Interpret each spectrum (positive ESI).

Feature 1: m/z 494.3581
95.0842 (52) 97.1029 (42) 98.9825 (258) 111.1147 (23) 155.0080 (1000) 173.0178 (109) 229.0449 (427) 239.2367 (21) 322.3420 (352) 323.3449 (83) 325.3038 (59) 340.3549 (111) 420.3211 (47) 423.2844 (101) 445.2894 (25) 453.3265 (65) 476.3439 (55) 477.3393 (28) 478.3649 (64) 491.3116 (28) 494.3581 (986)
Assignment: Tentatively the lipid LPE O-20:1 (C25H52NO6P, [M+H]+). Estimated probability 0.56. Retention time: 9.6 min.
Annotated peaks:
- 95.0842: C7H11+
- 98.9825: H4O4P+
- 155.0080: C3H8O5P+
- 173.0178: C3H10O6P+
- 322.3420: C22H44N+
- 325.3038: C21H41O2+
- 340.3549: C22H46NO+
- 420.3211: C22H47NO4P+ (C3H6O2 lost)
- 423.2844: C21H44O6P+ (C4H9N lost)
- 453.3265: C23H50O6P+ (C2H3N lost)
- 476.3439: C25H51NO5P+ (H2O lost)
- 494.3581: C25H53NO6P+ precursor

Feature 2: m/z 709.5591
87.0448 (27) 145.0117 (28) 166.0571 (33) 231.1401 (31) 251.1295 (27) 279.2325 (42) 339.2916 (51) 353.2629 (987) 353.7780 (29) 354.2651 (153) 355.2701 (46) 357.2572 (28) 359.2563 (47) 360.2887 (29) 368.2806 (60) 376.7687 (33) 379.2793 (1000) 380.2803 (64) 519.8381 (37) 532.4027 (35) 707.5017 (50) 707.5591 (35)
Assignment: Ion formula probably C42H77O8+. Another ion of the same compound would help confirm this. Estimated probability 0.52. Retention time: 9.7 min.
Annotated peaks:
- 353.2629: C21H37O4+
- 359.2563: C23H35O3+
- 379.2793: C23H39O4+

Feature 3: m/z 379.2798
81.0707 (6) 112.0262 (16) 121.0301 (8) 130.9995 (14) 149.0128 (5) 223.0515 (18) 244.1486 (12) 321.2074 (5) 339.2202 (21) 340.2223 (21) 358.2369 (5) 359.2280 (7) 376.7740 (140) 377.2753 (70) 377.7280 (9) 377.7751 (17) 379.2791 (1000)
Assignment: Ion formula probably C21H40NaO4+. Retention time: 9.7 min.

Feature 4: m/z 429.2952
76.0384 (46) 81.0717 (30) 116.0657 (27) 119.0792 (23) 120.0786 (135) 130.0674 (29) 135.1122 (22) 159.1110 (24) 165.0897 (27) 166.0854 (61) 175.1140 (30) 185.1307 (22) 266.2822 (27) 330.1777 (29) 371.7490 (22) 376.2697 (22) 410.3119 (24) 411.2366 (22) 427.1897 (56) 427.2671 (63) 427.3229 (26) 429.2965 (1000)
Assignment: By mass alone: 119.0792 C4H11N2O2+, 76.0384 C2H6NO2+. Retention time: 9.8 min.

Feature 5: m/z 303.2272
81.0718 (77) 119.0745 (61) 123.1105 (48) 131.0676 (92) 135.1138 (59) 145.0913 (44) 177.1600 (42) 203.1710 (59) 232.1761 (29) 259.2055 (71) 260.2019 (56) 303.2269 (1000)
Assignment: Ion formula probably C18H32NaO2+. A better scan would help confirm this. Retention time: 9.8 min.

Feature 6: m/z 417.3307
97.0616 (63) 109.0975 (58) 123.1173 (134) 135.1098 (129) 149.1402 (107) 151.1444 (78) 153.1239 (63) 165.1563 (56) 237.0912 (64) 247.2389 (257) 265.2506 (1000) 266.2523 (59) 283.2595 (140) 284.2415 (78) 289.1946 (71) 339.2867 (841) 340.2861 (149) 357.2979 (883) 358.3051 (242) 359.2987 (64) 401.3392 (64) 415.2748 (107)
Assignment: Tentative formulas, best first: C22H45N2O5+, score 0.20. Retention time: 9.8 min.

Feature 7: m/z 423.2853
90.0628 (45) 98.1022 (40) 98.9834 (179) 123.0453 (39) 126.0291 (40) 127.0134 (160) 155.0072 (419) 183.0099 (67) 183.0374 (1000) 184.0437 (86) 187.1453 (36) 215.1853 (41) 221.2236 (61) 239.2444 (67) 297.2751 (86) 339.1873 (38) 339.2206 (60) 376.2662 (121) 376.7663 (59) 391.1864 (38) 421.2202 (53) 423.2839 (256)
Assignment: Ion formula probably C21H44O6P+. A better scan would help confirm this. Retention time: 9.9 min.

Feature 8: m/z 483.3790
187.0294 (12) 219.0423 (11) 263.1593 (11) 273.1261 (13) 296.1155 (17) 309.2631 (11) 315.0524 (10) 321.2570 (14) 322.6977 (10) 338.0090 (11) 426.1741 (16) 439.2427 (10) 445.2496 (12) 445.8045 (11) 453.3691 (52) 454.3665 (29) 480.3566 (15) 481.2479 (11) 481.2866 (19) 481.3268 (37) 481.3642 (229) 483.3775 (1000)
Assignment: Ion formula probably C30H52NaO3+. A better scan would help confirm this. Retention time: 9.9 min.

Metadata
Sample origin: Mus musculus
MS platform: maXis
Preparation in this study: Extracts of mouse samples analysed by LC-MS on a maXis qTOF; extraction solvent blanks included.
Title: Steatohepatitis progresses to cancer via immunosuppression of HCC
Keywords: HCC, NAFLD, NASH
Accession: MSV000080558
